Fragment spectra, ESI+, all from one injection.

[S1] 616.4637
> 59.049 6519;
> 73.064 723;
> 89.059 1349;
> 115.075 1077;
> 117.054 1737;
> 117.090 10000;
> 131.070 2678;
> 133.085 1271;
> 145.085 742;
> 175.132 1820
[M+NH4]+ of C30H62O11, probably PPG (10), CC(O)COC(C)COC(C)COC(C)COC(C)COC(C)COC(C)COC(C)COC(C)COC(C)CO. Class: Organooxygen compounds. It comes off at 498 s.
Peak assignments: 175.132 = C9H19O3+ | 145.085 = C7H13O3+ | 133.085 = C6H13O3+ | 131.070 = C6H11O3+ | 117.090 = C6H13O2+ | 117.054 = C5H9O3+ | 115.075 = C6H11O2+ | 89.059 = C4H9O2+ | 73.064 = C4H9O+ | 59.049 = C3H7O+
Chance of each structure for C30H62O11 [M+NH4]+: PPG (10), CC(O)COC(C)COC(C)COC(C)COC(C)COC(C)COC(C)COC(C)COC(C)COC(C)CO 0.77 | CC(O)COC(C)COC(C)COC(C)COC(C)COCC(C)OCC(C)OCC(C)OCC(C)OCC(C)O 0.06 | other 0.17

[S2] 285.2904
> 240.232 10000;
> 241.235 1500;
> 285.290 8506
Likely formula C17H36N2O ([M+H]+, ion C17H37N2O+). It comes off at 498 s.
Peak assignments: 285.290 = C17H37N2O+ (precursor) | 240.232 = C15H30NO+ (loss of C2H7N)
Chance of each structure for C17H36N2O [M+H]+: N-[3-(Dimethylamino)propyl]dodecanamide, CCCCCCCCCCCC(=O)NCCCN(C)C 0.40 | N-[2-(dimethylamino)ethyl]tridecanamide, CCCCCCCCCCCCC(=O)NCCN(C)C 0.07 | N-[3-(ethylamino)propyl]dodecanamide, CCCCCCCCCCCC(=O)NCCCNCC 0.05 | other 0.48

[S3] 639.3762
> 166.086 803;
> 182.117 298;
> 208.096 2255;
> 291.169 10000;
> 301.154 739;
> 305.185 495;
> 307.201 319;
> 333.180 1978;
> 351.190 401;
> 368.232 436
Fragments with one fitting formula: 166.086 C9H12NO2+. Formula candidates: C35H51N4O7+ (score 0.18, explains 100%). It comes off at 498 s.

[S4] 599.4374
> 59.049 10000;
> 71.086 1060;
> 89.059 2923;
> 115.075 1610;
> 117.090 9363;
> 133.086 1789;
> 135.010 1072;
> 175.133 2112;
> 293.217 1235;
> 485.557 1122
[M+H]+ of C30H62O11; best candidate, uncertain: PPG (10), CC(O)COC(C)COC(C)COC(C)COC(C)COC(C)COC(C)COC(C)COC(C)COC(C)CO. Class: Organooxygen compounds. It comes off at 499 s.
Peak assignments: 175.133 = C9H19O3+ | 133.086 = C6H13O3+ | 117.090 = C6H13O2+ | 115.075 = C6H11O2+ | 89.059 = C4H9O2+ | 71.086 = C5H11+ | 59.049 = C3H7O+
Chance of each structure for C30H62O11 [M+H]+: PPG (10), CC(O)COC(C)COC(C)COC(C)COC(C)COC(C)COC(C)COC(C)COC(C)COC(C)CO 0.68 | CC(O)COC(C)COC(C)COC(C)COC(C)COCC(C)OCC(C)OCC(C)OCC(C)OCC(C)O 0.24 | other 0.08

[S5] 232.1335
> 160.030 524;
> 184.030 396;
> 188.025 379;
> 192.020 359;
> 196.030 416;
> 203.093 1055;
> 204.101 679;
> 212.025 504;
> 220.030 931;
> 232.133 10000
Tentatively 7-Diethylamino-4-methylcoumarin, CCN(CC)c1ccc2c(C)cc(=O)oc2c1 or a related isomer (C14H17NO2, [M+H]+). It comes off at 501 s.

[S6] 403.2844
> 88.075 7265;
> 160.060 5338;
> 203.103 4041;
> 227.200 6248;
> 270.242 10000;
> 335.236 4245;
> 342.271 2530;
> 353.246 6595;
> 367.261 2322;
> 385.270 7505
Composition C25H39O4+; not identified further. A better scan would help confirm this. It comes off at 502 s.

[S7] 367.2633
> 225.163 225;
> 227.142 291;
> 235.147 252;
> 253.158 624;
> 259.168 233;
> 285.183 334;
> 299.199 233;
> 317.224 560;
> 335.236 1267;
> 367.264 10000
Likely formula C25H38O4 ([M+H-2H2O]+, ion C25H35O2+). Class: Steroids and steroid derivatives. It comes off at 502 s.
Peak assignments: 367.264 = C25H35O2+ (precursor) | 335.236 = C24H31O+ (loss of CH4O) | 317.224 = C24H29+ (loss of CH6O2) | 299.199 = C20H27O2+ (loss of C5H8) | 285.183 = C19H25O2+ (loss of C6H10) | 259.168 = C17H23O2+ | 253.158 = C18H21O+ | 235.147 = C18H19+ | 227.142 = C16H19O+ | 225.163 = C17H21+

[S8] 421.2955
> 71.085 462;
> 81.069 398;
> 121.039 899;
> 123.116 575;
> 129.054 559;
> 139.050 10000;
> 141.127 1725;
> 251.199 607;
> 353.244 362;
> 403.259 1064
Fragments with one fitting formula: 141.127 C9H17O+, 139.050 C6H7N2O2+, 129.054 C6H9O3+, 123.116 C9H15+. It comes off at 505 s.

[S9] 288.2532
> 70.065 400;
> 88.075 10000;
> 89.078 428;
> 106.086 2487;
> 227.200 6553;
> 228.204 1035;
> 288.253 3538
Tentatively Lauryl diethanolamide, CCCCCCCCCCCC(=O)N(CCO)CCO or a related isomer (C16H33NO3, [M+H]+). Class: Fatty Acyls. It comes off at 506 s.
Peak assignments: 288.253 = C16H34NO3+ (precursor) | 227.200 = C14H27O2+ (loss of C2H7NO) | 106.086 = C4H12NO2+ | 88.075 = C4H10NO+ | 70.065 = C4H8N+
Chance of each structure for C16H33NO3 [M+H]+: Lauryl diethanolamide, CCCCCCCCCCCC(=O)N(CCO)CCO 0.61 | 2-(2-hydroxyethylamino)ethyl dodecanoate, CCCCCCCCCCCC(=O)OCCNCCO 0.06 | other 0.33

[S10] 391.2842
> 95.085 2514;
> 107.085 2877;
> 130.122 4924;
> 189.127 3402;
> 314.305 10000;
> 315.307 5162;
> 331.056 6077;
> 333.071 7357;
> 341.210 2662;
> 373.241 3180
Tentative composition C24H39O4+. It comes off at 507 s.

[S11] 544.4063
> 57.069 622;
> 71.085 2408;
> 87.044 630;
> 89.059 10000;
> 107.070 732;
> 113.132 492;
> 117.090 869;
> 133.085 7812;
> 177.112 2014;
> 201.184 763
[M+NH4]+ of C26H54O10; best candidate, uncertain: CCCCCCCCOCCOCCOCCOCCOCCOCCOCCOCCOCCO. Class: Organooxygen compounds. It comes off at 518 s.
Peak assignments: 201.184 = C12H25O2+ | 177.112 = C8H17O4+ | 133.085 = C6H13O3+ | 117.090 = C6H13O2+ | 113.132 = C8H17+ | 107.070 = C4H11O3+ | 89.059 = C4H9O2+ | 87.044 = C4H7O2+ | 71.085 = C5H11+ | 57.069 = C4H9+
Chance of each structure for C26H54O10 [M+NH4]+: CCCCCCCCOCCOCCOCCOCCOCCOCCOCCOCCOCCO 0.57 | CCCCC(CC)COCCOCCOCCOCCOCCOCCOCCOCCOCCO 0.07 | other 0.36

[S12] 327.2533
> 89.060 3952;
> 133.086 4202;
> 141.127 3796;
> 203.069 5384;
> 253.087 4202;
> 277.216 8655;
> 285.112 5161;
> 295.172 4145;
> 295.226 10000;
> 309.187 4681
Likely formula C19H34O4 ([M+H]+, ion C19H35O4+). It comes off at 519 s.

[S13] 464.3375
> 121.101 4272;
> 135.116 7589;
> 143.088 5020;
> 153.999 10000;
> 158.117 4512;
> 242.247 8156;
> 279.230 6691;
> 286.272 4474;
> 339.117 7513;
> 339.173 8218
Tentative composition C27H46NO5+. It comes off at 520 s.
Peak assignments: 286.272 = C17H36NO2+ | 279.230 = C18H31O2+ | 242.247 = C15H32NO+ | 158.117 = C8H16NO2+ | 135.116 = C10H15+ | 121.101 = C9H13+

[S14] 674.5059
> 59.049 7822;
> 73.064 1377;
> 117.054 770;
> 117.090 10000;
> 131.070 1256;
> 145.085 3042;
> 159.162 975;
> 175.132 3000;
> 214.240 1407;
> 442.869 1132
[M+NH4]+ of C33H68O12, probably PPG (11), CC(O)COC(C)COC(C)COC(C)COC(C)COC(C)COC(C)COC(C)COC(C)COC(C)COC(C)CO. Class: Organooxygen compounds. It comes off at 522 s.
Peak assignments: 175.132 = C9H19O3+ | 145.085 = C7H13O3+ | 131.070 = C6H11O3+ | 117.090 = C6H13O2+ | 117.054 = C5H9O3+ | 73.064 = C4H9O+ | 59.049 = C3H7O+
Chance of each structure for C33H68O12 [M+NH4]+: PPG (11), CC(O)COC(C)COC(C)COC(C)COC(C)COC(C)COC(C)COC(C)COC(C)COC(C)COC(C)CO 0.79 | other 0.21

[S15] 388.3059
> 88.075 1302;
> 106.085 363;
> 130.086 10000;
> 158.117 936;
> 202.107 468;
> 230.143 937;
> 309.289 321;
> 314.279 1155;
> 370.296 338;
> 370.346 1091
Tentative composition C21H42NO5+. It comes off at 524 s.
Peak assignments: 202.107 = C9H16NO4+ | 158.117 = C8H16NO2+ | 130.086 = C6H12NO2+ | 88.075 = C4H10NO+

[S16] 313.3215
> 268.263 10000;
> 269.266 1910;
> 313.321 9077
Likely N-[3-(dimethylamino)propyl]tetradecanamide, CCCCCCCCCCCCCC(=O)NCCCN(C)C or a close isomer (C19H40N2O, [M+H]+). Class: Fatty Acyls. It comes off at 528 s.
Peak assignments: 313.321 = C19H41N2O+ (precursor) | 268.263 = C17H34NO+ (loss of C2H7N)
Chance of each structure for C19H40N2O [M+H]+: N-[3-(dimethylamino)propyl]tetradecanamide, CCCCCCCCCCCCCC(=O)NCCCN(C)C 0.81 | other 0.19

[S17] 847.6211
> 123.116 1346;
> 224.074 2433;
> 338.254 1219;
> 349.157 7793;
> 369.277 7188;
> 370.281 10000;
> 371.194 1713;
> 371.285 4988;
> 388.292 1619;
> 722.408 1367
Composition C50H85O10+; not identified further. What was isolated is the M+2 isotope of that ion. It comes off at 530 s.

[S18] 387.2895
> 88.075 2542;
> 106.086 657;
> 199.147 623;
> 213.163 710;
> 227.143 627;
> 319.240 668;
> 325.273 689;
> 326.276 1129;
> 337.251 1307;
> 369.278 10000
Likely Cholic Acid, Methyl Ester, COC(=O)CCC(C)C1CCC2C3C(O)CC4CC(O)CCC4(C)C3CC(O)C12C or a close isomer (C25H42O5, [M+H-2H2O]+). Class: Steroids and steroid derivatives. It comes off at 531 s.
Peak assignments: 369.278 = C25H37O2+ (loss of H2O) | 337.251 = C24H33O+ (loss of CH6O2) | 319.240 = C24H31+ (loss of CH8O3) | 227.143 = C16H19O+ | 213.163 = C16H21+ | 199.147 = C15H19+
Chance of each structure for C25H42O5 [M+H-2H2O]+: Cholic Acid, Methyl Ester, COC(=O)CCC(C)C1CCC2C3C(O)CC4CC(O)CCC4(C)C3CC(O)C12C 0.26 | other 0.74

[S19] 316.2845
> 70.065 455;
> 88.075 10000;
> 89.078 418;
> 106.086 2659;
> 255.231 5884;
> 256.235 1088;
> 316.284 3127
Likely N,N-bis(2-hydroxyethyl)tetradecanamide, CCCCCCCCCCCCCC(=O)N(CCO)CCO or a close isomer (C18H37NO3, [M+H]+). Class: Fatty Acyls. It comes off at 535 s.
Peak assignments: 316.284 = C18H38NO3+ (precursor) | 255.231 = C16H31O2+ (loss of C2H7NO) | 106.086 = C4H12NO2+ | 88.075 = C4H10NO+ | 70.065 = C4H8N+
Chance of each structure for C18H37NO3 [M+H]+: N,N-bis(2-hydroxyethyl)tetradecanamide, CCCCCCCCCCCCCC(=O)N(CCO)CCO 0.72 | other 0.28

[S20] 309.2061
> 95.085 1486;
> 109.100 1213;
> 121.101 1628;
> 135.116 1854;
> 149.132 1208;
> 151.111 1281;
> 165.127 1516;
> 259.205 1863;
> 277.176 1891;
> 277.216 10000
Composition C18H29O4+; not identified further. It comes off at 539 s.
Peak assignments: 165.127 = C11H17O+ | 151.111 = C10H15O+ | 149.132 = C11H17+ | 135.116 = C10H15+ | 121.101 = C9H13+ | 109.100 = C8H13+ | 95.085 = C7H11+

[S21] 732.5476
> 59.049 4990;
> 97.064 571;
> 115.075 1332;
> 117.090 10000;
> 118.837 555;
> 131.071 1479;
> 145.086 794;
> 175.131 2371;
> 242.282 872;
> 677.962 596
Tentatively PPG (12), CC(O)COC(C)COC(C)COC(C)COC(C)COC(C)COC(C)COC(C)COC(C)COC(C)COC(C)COC(C)CO or a related isomer (C36H74O13, [M+NH4]+). It comes off at 540 s.
Peak assignments: 175.131 = C9H19O3+ | 145.086 = C7H13O3+ | 131.071 = C6H11O3+ | 117.090 = C6H13O2+ | 115.075 = C6H11O2+ | 97.064 = C6H9O+ | 59.049 = C3H7O+
Chance of each structure for C36H74O13 [M+NH4]+: PPG (12), CC(O)COC(C)COC(C)COC(C)COC(C)COC(C)COC(C)COC(C)COC(C)COC(C)COC(C)COC(C)CO 0.43 | other 0.57

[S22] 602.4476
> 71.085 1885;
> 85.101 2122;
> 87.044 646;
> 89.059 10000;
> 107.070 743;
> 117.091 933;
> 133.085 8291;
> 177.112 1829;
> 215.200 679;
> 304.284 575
[M+NH4]+ of C29H60O11; best candidate, uncertain: CCCCCCCCCOCCOCCOCCOCCOCCOCCOCCOCCOCCOCCO. Class: Organooxygen compounds. It comes off at 543 s.
Peak assignments: 304.284 = C17H38NO3+ | 215.200 = C13H27O2+ | 177.112 = C8H17O4+ | 133.085 = C6H13O3+ | 117.091 = C6H13O2+ | 107.070 = C4H11O3+ | 89.059 = C4H9O2+ | 87.044 = C4H7O2+ | 85.101 = C6H13+ | 71.085 = C5H11+
Chance of each structure for C29H60O11 [M+NH4]+: CCCCCCCCCOCCOCCOCCOCCOCCOCCOCCOCCOCCOCCO 0.59 | other 0.41

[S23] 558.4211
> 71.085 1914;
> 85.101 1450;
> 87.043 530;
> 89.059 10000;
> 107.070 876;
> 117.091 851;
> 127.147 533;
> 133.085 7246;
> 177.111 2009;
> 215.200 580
[M+NH4]+ of C27H56O10; best candidate, uncertain: CCCCCCCCCOCCOCCOCCOCCOCCOCCOCCOCCOCCO. Class: Organooxygen compounds. It comes off at 543 s.
Peak assignments: 215.200 = C13H27O2+ | 177.111 = C8H17O4+ | 133.085 = C6H13O3+ | 127.147 = C9H19+ | 117.091 = C6H13O2+ | 107.070 = C4H11O3+ | 89.059 = C4H9O2+ | 87.043 = C4H7O2+ | 85.101 = C6H13+ | 71.085 = C5H11+
Chance of each structure for C27H56O10 [M+NH4]+: CCCCCCCCCOCCOCCOCCOCCOCCOCCOCCOCCOCCO 0.53 | other 0.47

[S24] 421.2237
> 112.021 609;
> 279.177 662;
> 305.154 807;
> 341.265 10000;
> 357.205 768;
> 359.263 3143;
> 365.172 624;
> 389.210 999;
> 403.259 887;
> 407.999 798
Likely formula C18H38O7S ([M+Na]+, ion C18H38NaO7S+). Class: Organic sulfuric acids and derivatives. A better scan would help confirm this. It comes off at 546 s.
Peak assignments: 357.205 = C17H34NaO4S+ (loss of CH2O2 + H2O) | 341.265 = C18H38NaO4+ (loss of SO3) | 279.177 = C17H27OS+
Chance of each structure for C18H38O7S [M+Na]+: 2-[2-(2-dodecoxyethoxy)ethoxy]ethyl hydrogen sulfate, CCCCCCCCCCCCOCCOCCOCCOS(=O)(=O)O 0.43 | other 0.57

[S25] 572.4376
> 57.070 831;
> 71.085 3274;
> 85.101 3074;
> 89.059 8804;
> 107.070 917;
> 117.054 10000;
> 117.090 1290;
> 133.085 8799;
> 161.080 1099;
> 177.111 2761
Tentatively CCCCCCCCCCOCCOCCOCCOCCOCCOCCOCCOCCOCCO or a related isomer (C28H58O10, [M+NH4]+). Class: Organooxygen compounds. It comes off at 552 s.
Peak assignments: 177.111 = C8H17O4+ | 161.080 = C7H13O4+ | 133.085 = C6H13O3+ | 117.090 = C6H13O2+ | 117.054 = C5H9O3+ | 107.070 = C4H11O3+ | 89.059 = C4H9O2+ | 85.101 = C6H13+ | 71.085 = C5H11+ | 57.070 = C4H9+
Chance of each structure for C28H58O10 [M+NH4]+: CCCCCCCCCCOCCOCCOCCOCCOCCOCCOCCOCCOCCO 0.53 | other 0.47

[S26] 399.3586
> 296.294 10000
Likely formula C23H46N2O3 ([M+H]+, ion C23H47N2O3+). Class: Carboxylic acids and derivatives. A better scan would help confirm this. It comes off at 553 s.
Peak assignments: 296.294 = C19H38NO+
Chance of each structure for C23H46N2O3 [M+H]+: pendecamaine, CCCCCCCCCCCCCCCC(=O)NCCC[N+](C)(C)CC(=O)[O-] 0.38 | other 0.62

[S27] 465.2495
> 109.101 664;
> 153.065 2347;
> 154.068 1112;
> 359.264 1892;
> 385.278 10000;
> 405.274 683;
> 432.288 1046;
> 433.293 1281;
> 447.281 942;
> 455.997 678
Fragments with one fitting formula: 153.065 C7H9N2O2+, 109.101 C8H13+. It comes off at 556 s.

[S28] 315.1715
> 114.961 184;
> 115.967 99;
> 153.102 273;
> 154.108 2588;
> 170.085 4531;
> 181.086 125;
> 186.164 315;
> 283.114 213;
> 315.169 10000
Fragments with one fitting formula: 154.108 C6H12N5+, 153.102 C8H13N2O+. It comes off at 558 s.

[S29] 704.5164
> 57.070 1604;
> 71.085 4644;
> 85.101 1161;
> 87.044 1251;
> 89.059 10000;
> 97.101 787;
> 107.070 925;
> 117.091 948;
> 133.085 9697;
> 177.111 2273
Tentatively CCCCCCCCCCOCCOCCOCCOCCOCCOCCOCCOCCOCCOCCOCCOCCO or a related isomer (C34H70O13, [M+NH4]+). Class: Organooxygen compounds. It comes off at 561 s.
Peak assignments: 177.111 = C8H17O4+ | 133.085 = C6H13O3+ | 117.091 = C6H13O2+ | 107.070 = C4H11O3+ | 97.101 = C7H13+ | 89.059 = C4H9O2+ | 87.044 = C4H7O2+ | 85.101 = C6H13+ | 71.085 = C5H11+ | 57.070 = C4H9+
Chance of each structure for C34H70O13 [M+NH4]+: CCCCCCCCCCOCCOCCOCCOCCOCCOCCOCCOCCOCCOCCOCCOCCO 0.55 | other 0.45

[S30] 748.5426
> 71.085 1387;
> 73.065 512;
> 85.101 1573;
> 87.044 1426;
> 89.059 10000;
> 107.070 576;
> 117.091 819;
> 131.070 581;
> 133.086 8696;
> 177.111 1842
Tentatively CCCCCCCCCCOCCOCCOCCOCCOCCOCCOCCOCCOCCOCCOCCOCCOCCO or a related isomer (C36H74O14, [M+NH4]+). Class: Organooxygen compounds. It comes off at 561 s.
Peak assignments: 177.111 = C8H17O4+ | 133.086 = C6H13O3+ | 131.070 = C6H11O3+ | 117.091 = C6H13O2+ | 107.070 = C4H11O3+ | 89.059 = C4H9O2+ | 87.044 = C4H7O2+ | 85.101 = C6H13+ | 73.065 = C4H9O+ | 71.085 = C5H11+
Chance of each structure for C36H74O14 [M+NH4]+: CCCCCCCCCCOCCOCCOCCOCCOCCOCCOCCOCCOCCOCCOCCOCCOCCO 0.59 | other 0.41

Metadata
Source given for the study: environmental samples
Instrument: LTQ Orbitrap Elite
Sample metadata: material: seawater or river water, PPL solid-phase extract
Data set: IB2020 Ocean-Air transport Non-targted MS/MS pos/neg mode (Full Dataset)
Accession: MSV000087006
